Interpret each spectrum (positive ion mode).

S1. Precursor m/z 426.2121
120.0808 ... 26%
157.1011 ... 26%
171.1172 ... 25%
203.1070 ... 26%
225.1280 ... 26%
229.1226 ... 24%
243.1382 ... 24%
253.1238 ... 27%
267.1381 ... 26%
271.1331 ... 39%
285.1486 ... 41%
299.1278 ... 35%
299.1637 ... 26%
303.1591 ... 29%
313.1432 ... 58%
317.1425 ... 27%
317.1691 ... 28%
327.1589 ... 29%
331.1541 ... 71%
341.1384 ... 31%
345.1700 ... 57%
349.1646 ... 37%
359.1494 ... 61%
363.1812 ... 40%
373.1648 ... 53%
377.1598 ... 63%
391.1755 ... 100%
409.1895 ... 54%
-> Fragments with one fitting formula: 171.1172 C13H15+, 157.1011 C12H13+, 120.0808 C8H10N+. tR 425 s.

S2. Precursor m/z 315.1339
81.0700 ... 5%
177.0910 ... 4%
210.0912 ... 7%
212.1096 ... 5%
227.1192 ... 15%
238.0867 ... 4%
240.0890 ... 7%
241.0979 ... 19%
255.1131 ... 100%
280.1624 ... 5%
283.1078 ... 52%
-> Unassigned. tR 430 s.

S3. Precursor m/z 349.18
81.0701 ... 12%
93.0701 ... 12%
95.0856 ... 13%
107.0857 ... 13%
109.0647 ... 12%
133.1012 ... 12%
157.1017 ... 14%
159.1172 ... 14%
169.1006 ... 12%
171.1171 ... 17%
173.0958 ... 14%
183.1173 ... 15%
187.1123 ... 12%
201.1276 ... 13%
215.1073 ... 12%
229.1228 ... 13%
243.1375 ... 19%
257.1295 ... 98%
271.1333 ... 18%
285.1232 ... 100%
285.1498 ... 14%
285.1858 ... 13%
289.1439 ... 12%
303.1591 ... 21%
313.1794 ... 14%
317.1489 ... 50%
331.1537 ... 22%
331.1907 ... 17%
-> Likely metal adduct ion. (p = 0.55). tR 422 s.

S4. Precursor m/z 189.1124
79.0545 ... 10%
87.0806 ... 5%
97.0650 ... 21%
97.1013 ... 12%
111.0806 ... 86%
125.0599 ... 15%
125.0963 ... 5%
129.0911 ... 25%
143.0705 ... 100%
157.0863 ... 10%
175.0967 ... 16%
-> Fragments with one fitting formula: 157.0863 C8H13O3+, 143.0705 C7H11O3+, 129.0911 C7H13O2+, 125.0963 C8H13O+, 111.0806 C7H11O+, 97.1013 C7H13+, 97.0650 C6H9O+. tR 423 s.

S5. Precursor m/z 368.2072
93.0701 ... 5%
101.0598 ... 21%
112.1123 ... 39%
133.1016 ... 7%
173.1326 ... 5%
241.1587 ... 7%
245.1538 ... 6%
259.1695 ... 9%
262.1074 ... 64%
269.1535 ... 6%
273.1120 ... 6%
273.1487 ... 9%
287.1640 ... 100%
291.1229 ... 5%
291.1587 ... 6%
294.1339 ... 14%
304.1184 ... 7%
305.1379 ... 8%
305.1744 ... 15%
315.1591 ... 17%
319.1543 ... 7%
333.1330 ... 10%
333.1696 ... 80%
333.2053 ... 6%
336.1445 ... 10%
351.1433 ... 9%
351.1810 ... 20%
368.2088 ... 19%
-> Fragments with one fitting formula: 173.1326 C13H17+, 133.1016 C10H13+, 112.1123 C7H14N+, 101.0598 C5H9O2+, 93.0701 C7H9+. tR 422 s.

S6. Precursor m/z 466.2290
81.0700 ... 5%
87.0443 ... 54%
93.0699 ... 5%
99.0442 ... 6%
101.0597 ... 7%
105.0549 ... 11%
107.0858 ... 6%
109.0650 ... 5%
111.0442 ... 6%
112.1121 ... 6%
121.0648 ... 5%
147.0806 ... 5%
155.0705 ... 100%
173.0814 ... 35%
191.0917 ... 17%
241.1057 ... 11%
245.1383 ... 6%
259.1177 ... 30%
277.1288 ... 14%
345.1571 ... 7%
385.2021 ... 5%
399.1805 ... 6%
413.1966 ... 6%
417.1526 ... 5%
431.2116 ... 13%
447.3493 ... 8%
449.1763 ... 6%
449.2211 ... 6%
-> Fragments with one fitting formula: 173.0814 C8H13O4+, 155.0705 C8H11O3+, 121.0648 C8H9O+, 112.1121 C7H14N+, 111.0442 C6H7O2+, 109.0650 C7H9O+, 107.0858 C8H11+, 105.0549 C4H9O3+, 101.0597 C5H9O2+, 99.0442 C5H7O2+, 93.0699 C7H9+, 87.0443 C4H7O2+, 81.0700 C6H9+. tR 434 s.

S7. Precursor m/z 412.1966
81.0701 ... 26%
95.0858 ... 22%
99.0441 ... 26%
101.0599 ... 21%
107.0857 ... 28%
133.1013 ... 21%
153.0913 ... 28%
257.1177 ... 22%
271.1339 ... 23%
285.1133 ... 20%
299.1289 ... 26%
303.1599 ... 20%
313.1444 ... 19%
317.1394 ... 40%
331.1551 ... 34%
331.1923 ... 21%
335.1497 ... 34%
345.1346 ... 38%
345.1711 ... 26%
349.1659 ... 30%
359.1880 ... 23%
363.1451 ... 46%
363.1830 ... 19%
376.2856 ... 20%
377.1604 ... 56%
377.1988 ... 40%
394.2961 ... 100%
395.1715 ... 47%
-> Fragments with one fitting formula: 153.0913 C9H13O2+, 133.1013 C10H13+, 107.0857 C8H11+, 101.0599 C5H9O2+, 99.0441 C5H7O2+, 95.0858 C7H11+, 81.0701 C6H9+. tR 427 s.

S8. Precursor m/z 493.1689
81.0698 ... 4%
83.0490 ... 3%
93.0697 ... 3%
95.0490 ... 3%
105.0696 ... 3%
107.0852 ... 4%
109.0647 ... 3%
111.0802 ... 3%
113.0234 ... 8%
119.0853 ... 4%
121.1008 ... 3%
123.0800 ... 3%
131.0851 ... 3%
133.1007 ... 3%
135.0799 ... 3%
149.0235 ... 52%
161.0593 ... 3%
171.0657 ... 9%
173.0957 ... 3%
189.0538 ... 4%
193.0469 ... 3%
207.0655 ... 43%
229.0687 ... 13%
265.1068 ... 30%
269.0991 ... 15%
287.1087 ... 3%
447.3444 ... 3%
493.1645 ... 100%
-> Fragments with one fitting formula: 171.0657 C8H11O4+, 119.0853 C9H11+, 113.0234 C5H5O3+, 111.0802 C7H11O+, 109.0647 C7H9O+, 107.0852 C8H11+, 105.0696 C8H9+, 95.0490 C6H7O+, 93.0697 C7H9+, 83.0490 C5H7O+, 81.0698 C6H9+. tR 431 s.

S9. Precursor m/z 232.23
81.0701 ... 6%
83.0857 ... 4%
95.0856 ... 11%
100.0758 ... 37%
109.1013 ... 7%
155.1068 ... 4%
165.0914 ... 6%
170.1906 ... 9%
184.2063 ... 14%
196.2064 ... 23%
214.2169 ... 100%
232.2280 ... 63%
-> No confident match or formula. tR 424 s.

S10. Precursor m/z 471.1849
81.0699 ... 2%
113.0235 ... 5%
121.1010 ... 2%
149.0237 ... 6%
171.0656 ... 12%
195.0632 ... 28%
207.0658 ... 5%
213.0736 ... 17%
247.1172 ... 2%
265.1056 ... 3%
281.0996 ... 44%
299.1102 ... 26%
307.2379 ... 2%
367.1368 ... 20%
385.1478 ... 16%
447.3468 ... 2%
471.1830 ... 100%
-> Fragments with one fitting formula: 171.0656 C8H11O4+, 113.0235 C5H5O3+. tR 433 s.

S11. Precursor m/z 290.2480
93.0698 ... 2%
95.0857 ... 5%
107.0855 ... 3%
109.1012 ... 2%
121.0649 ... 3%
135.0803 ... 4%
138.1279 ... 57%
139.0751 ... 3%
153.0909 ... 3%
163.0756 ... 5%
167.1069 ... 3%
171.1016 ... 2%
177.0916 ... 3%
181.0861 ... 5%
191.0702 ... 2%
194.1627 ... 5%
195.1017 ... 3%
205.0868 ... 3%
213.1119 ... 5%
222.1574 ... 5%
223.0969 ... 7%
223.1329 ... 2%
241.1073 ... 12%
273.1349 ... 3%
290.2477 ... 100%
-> Fragments with one fitting formula: 138.1279 C9H16N+, 135.0803 C9H11O+, 121.0649 C8H9O+, 107.0855 C8H11+, 95.0857 C7H11+. tR 429 s.

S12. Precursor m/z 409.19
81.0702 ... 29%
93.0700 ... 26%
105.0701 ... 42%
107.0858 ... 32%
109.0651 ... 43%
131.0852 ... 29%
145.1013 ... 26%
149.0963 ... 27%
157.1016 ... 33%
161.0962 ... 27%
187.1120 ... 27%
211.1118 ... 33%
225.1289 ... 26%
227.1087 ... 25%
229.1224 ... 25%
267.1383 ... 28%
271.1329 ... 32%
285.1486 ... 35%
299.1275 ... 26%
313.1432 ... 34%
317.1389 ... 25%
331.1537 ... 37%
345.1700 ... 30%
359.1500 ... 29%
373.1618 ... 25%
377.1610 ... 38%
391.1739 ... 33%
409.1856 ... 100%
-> Probably not a sample metabolite as such: calcium adduct ion, CaC17H36NO5Cl+. This scan alone may not settle the call. (p = 0.79). tR 434 s.

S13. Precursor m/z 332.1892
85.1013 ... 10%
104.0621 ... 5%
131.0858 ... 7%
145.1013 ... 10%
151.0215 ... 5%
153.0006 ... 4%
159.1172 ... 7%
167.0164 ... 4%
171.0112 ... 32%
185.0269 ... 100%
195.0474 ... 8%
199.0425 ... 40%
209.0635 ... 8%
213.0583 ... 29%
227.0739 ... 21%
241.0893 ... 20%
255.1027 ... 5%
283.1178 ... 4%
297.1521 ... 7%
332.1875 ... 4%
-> Fragments with one fitting formula: 159.1172 C12H15+, 145.1013 C11H13+, 131.0858 C10H11+, 85.1013 C6H13+. tR 423 s.

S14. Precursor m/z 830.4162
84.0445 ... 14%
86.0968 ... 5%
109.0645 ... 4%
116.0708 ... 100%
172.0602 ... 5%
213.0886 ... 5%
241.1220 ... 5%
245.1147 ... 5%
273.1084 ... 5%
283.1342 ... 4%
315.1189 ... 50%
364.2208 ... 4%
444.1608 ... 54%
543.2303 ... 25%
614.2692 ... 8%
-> Fragments with one fitting formula: 116.0708 C5H10NO2+, 84.0445 C4H6NO+. tR 422 s.

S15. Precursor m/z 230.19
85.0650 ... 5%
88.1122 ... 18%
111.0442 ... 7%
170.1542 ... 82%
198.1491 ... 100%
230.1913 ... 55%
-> Fragments with one fitting formula: 88.1122 C5H14N+. tR 426 s.

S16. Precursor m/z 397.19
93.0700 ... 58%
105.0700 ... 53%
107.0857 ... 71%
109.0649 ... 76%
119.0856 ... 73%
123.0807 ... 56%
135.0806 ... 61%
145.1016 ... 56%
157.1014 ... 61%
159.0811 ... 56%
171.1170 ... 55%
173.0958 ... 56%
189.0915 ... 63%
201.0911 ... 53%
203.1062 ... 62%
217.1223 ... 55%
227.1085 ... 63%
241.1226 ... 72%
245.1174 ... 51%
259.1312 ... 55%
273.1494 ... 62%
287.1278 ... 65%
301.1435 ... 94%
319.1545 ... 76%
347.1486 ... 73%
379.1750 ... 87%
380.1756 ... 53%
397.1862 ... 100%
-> Probably not a sample metabolite as such: calcium adduct ion, CaC17H31N3O5+. (p = 0.57). tR 432 s.

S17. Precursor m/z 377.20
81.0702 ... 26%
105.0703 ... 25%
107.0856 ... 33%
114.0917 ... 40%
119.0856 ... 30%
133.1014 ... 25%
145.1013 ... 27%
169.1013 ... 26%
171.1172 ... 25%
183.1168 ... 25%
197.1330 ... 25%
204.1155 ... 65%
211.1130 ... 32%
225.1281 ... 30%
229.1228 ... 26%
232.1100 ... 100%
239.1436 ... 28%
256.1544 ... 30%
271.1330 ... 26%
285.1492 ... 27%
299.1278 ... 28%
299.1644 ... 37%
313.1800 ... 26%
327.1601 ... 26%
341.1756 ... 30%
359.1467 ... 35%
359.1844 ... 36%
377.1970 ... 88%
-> Fragments with one fitting formula: 171.1172 C13H15+, 169.1013 C13H13+, 145.1013 C11H13+, 133.1014 C10H13+, 119.0856 C9H11+, 114.0917 C6H12NO+, 107.0856 C8H11+, 105.0703 C8H9+, 81.0702 C6H9+. tR 432 s.

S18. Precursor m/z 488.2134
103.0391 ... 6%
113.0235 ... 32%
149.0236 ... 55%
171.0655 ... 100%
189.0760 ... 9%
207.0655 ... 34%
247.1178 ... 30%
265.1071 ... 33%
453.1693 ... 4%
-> Fragments with one fitting formula: 171.0655 C8H11O4+, 113.0235 C5H5O3+, 103.0391 C4H7O3+. tR 427 s.

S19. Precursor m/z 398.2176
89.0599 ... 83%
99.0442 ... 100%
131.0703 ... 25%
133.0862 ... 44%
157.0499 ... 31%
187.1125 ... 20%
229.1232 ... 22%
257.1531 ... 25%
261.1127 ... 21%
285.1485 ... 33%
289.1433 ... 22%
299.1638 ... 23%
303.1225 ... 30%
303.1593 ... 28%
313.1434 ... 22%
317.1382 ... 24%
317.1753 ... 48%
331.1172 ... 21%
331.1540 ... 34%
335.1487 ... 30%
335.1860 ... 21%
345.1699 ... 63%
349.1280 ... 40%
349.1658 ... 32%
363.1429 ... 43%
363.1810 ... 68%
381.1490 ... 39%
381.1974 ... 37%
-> Fragments with one fitting formula: 157.0499 C7H9O4+, 133.0862 C6H13O3+, 131.0703 C6H11O3+, 99.0442 C5H7O2+, 89.0599 C4H9O2+. tR 421 s.

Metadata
Source given for the study: environmental samples
MS platform: Q Exactive
Study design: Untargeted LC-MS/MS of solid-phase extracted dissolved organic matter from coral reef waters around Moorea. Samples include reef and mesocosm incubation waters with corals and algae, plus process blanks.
Extract: solid-phase extraction (PPL)
Material: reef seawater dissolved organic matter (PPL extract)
Setting: coral reef, Moorea
Study: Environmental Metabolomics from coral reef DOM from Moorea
